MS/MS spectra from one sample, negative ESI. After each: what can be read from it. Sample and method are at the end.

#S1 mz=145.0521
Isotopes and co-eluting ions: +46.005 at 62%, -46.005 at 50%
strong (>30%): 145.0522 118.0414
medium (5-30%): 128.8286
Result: Ion formula C7H5N4-; adduct and structure open. A better scan would help confirm this. Confidence 0.97. Retention 39 s. CE 77.
Peak formulas, by exact mass: 118.0414 = C6H4N3- (loss of HCN) | 145.0522 = precursor

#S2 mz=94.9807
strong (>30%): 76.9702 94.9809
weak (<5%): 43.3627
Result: Ion CH3O3S-, likely [M-H]- of CH4O3S; structure open. A better scan would help confirm this. Confidence 0.71. Retention 36 s. CE 77.
Peak formulas, by exact mass: 76.9702 = CHO2S- (loss of H2O) | 94.9809 = precursor
Candidates for CH4O3S [M-H]-, with the chance of each: Methanesulfonic acid, CS(=O)(=O)O: 29% | C=S(=O)(O)O: 5% | hydroxymethanesulfinic acid, O=S(O)CO: 3% | not listed: 63%

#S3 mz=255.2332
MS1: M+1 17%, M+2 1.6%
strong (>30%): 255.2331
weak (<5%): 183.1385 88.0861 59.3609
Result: Ion formula C16H31O2-; adduct and structure open. A better scan would help confirm this. Retention 39 s. CE 77.

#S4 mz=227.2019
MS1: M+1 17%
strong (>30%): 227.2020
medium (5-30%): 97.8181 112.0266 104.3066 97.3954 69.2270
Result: Ion formula C14H27O2-; adduct and structure open. A better scan would help confirm this. Retention 39 s. CE 77.

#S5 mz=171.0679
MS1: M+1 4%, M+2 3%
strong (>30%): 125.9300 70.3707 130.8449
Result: Ion formula C9H7N4-; adduct and structure open. A better scan would help confirm this. Retention 36 s. CE 77.

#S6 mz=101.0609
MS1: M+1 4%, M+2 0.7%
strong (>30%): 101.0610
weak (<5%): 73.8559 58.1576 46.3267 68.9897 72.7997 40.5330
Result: Best ion formula, uncertain: C5H9O2-. A better scan would help confirm this. Retention 36 s. CE 77.

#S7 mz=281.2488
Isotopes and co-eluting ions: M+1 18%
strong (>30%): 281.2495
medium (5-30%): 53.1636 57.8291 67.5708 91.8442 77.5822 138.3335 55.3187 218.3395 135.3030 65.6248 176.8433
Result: Ion formula C18H33O2-; adduct and structure open. A better scan would help confirm this. Much of the strong signal is not assigned to this ion. Retention 36 s. CE 77.

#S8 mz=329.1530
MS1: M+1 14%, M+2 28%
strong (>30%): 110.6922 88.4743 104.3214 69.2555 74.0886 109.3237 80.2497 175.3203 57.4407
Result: Best ion formula, uncertain: C17H26ClO4-. A better scan would help confirm this. Much of the strong signal is not assigned to this ion. Retention 36 s. CE 77.

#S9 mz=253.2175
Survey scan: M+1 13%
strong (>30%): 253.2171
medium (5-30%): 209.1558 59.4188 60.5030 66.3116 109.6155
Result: Ion formula C16H29O2-; adduct and structure open. A better scan would help confirm this. Retention 37 s. CE 77.

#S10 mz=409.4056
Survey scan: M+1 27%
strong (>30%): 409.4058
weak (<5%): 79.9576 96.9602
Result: Best ion formula, uncertain: C27H53O2-. Retention 41 s. CE 77.

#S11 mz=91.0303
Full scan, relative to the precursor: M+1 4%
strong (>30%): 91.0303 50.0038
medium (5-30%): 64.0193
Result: Ion C5H3N2-, likely [M-H]- of C5H4N2; structure open. Confidence 0.98. Retention 37 s. CE 77.
Peak formulas, by exact mass: 50.0038 = C3N- (loss of C2H3N) | 64.0193 = C4H2N- (loss of HCN) | 91.0303 = precursor
Candidates for C5H4N2 [M-H]-, with the chance of each: Pyrrole-2-carbonitrile, N#Cc1ccc[nH]1: 11% | 1H-pyrrole-3-carbonitrile, N#Cc1cc[nH]c1: 7% | pent-2-enedinitrile, N#CC=CCC#N: 3% | not listed: 79%

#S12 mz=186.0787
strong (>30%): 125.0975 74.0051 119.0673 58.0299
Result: Ion formula C9H8N5-; adduct and structure open. A better scan would help confirm this. The spectrum may be mixed. Retention 37 s. CE 77.

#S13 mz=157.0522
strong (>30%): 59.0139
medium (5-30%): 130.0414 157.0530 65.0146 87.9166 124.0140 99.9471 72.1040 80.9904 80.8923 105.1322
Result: Ion formula C8H5N4-; adduct and structure open. A better scan would help confirm this. Much of the strong signal is not assigned to this ion. The spectrum may be mixed. Retention 36 s. CE 77.

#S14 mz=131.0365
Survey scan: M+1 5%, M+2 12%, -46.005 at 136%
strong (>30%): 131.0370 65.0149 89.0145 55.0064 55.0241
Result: Ion formula C6H3N4-; adduct and structure open. A better scan would help confirm this. Confidence 0.98. Retention 35 s. CE 77.
Peak formulas, by exact mass: 65.0149 = C3HN2- (loss of C3H2N2) | 131.0370 = precursor

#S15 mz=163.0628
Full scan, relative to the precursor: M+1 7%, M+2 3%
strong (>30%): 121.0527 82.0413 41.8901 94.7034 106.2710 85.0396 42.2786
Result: Ion C7H7N4O-, likely [M-H]- of C7H8N4O; structure open. Retention 35 s. CE 77.

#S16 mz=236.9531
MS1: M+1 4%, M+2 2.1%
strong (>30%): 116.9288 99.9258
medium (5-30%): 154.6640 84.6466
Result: Likely inorganic or metal-containing ion. A better scan would help confirm this. Confidence 0.78. Retention 37 s. CE 77.

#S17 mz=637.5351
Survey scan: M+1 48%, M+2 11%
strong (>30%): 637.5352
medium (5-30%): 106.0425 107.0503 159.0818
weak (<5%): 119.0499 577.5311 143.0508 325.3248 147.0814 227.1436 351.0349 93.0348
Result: [M-H]- of C46H70O, probably 2-octaprenylphenol, CC(C)=CCCC(C)=CCCC(C)=CCCC(C)=CCCC(C)=CCCC(C)=CCCC(C)=CCCC(C)=CCc1ccccc1O. Confidence 0.72. Retention 40 s. CE 77.
Peak formulas, by exact mass: 106.0425 = C7H6O-• | 107.0503 = C7H7O- from *Cc1ccccc1O | 119.0499 = C8H7O- | 143.0508 = C10H7O- | 147.0814 = C10H11O- from *C(C)=CCc1ccccc1O | 159.0818 = C11H11O- from *CC(C)=CCc1ccccc1O | 637.5352 = precursor
Candidates for C46H70O [M-H]-, with the chance of each: 2-octaprenylphenol, CC(C)=CCCC(C)=CCCC(C)=CCCC(C)=CCCC(C)=CCCC(C)=CCCC(C)=CCCC(C)=CCc1ccccc1O: 72% | not listed: 28%

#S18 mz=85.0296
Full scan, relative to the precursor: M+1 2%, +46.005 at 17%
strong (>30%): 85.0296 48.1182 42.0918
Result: Best ion formula, uncertain: C4H5O2-. A better scan would help confirm this. Retention 37 s. CE 77.

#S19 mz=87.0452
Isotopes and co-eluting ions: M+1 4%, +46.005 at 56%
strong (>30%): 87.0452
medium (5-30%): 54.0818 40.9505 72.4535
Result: Ion formula C4H7O2-; adduct and structure open. A better scan would help confirm this. Retention 36 s. CE 77.

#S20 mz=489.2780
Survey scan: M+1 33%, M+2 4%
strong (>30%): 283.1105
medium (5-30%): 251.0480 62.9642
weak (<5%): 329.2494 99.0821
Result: Ion C28H42O5P-, likely [M-H]- of C28H43O5P; structure open. Confidence 0.85. Retention 40 s. CE 77.
Peak formulas, by exact mass: 251.0480 = C12H12O4P- | 283.1105 = C14H20O4P-

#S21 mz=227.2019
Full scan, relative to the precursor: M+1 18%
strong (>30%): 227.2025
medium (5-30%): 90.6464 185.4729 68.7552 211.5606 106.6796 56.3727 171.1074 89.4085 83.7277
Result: Best ion formula, uncertain: C14H27O2-. A better scan would help confirm this. Retention 35 s. CE 77.

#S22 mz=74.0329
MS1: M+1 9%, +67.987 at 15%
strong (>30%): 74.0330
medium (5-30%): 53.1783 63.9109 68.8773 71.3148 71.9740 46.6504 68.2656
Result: Best ion formula, uncertain: C3H5O2-. What was isolated is the M+1 isotope of that ion. Retention 39 s. CE 77.

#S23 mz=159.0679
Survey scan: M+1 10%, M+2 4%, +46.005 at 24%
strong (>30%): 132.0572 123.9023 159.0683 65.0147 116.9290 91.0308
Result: Best ion formula, uncertain: C8H7N4-. Confidence 0.66. Retention 35 s. CE 77.
Peak formulas, by exact mass: 65.0147 = C3HN2- (loss of C5H6N2) | 91.0308 = C5H3N2- (loss of C3H4N2) | 132.0572 = C7H6N3- (loss of HCN) | 159.0683 = precursor

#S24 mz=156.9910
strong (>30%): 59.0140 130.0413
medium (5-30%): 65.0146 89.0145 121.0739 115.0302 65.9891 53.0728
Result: Neutral losses: H3PO4 to 59.0140. The spectrum may be mixed. Retention 38 s. CE 77.

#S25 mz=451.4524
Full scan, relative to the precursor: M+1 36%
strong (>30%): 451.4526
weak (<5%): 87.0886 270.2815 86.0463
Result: Best ion formula, uncertain: C30H59O2-. Retention 41 s. CE 77.

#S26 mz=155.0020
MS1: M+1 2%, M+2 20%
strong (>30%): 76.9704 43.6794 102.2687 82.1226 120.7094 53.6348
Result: Best ion formula, uncertain: C3H7O5S-. A better scan would help confirm this. Retention 37 s. CE 77.

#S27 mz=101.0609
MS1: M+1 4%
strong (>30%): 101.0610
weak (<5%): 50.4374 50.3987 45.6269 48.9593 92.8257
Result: Ion formula C5H9O2-; adduct and structure open. A better scan would help confirm this. Retention 39 s. CE 77.

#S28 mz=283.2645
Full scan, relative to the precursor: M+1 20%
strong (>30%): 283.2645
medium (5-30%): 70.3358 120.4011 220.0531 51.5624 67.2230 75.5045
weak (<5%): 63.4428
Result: Ion formula C18H35O2-; adduct and structure open. A better scan would help confirm this. Retention 36 s. CE 77.

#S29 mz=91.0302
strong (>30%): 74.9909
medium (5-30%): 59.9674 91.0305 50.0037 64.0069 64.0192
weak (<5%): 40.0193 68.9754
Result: Ion formula C5H3N2-; adduct and structure open. A better scan would help confirm this. Much of the strong signal is not assigned to this ion. The spectrum may be mixed. Retention 41 s. CE 77.

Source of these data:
Acquired on: Thermo Orbitrap Exploris 240
Run type: pooled QC
Sample: material: Bacterial cells
Title: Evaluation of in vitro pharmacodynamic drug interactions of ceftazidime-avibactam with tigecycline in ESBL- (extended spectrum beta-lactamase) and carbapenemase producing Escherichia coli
